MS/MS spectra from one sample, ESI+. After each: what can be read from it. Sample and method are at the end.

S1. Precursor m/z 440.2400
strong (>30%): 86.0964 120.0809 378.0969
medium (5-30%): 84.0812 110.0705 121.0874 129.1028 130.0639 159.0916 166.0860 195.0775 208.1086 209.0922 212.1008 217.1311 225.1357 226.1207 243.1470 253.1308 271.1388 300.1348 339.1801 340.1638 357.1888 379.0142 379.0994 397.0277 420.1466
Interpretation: Low-mass fragments fit 120.0809 C8H10N+, 86.0964 C5H12N+, 84.0812 C5H10N+. No confident formula. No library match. RT = 4.0 min

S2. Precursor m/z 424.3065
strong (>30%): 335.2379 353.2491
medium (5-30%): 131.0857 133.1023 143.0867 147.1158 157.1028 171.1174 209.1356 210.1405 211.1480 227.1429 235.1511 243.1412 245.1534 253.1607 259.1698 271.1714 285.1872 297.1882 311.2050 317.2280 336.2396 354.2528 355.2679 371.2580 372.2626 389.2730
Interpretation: Tentatively 3-alpha-7-beta-12-keto, CC(CCC(=O)O)C1CCC2C3C(O)CC4CC(O)CCC4(C)C3CC(=O)C12C or a related isomer (C24H38O5, [M+NH4]+). Class: Steroids and steroid derivatives. Another ion of the same compound would help confirm this. Confidence 0.55. RT = 5.1 min

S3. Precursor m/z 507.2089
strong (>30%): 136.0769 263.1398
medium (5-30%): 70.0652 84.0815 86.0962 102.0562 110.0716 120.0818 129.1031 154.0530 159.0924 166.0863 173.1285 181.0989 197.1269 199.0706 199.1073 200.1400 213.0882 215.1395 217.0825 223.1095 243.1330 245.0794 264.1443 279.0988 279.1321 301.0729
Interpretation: Tentative composition C23H31N4O9+. Confidence 0.56. RT = 3.3 min

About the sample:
Source: Mus musculus
Acquired on: maXis
Preparation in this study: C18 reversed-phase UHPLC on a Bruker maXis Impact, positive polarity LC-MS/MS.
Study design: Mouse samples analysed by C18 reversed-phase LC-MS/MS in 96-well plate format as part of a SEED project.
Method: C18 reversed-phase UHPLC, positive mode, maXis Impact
Title: SEED - select analysis files
Keywords: SEED
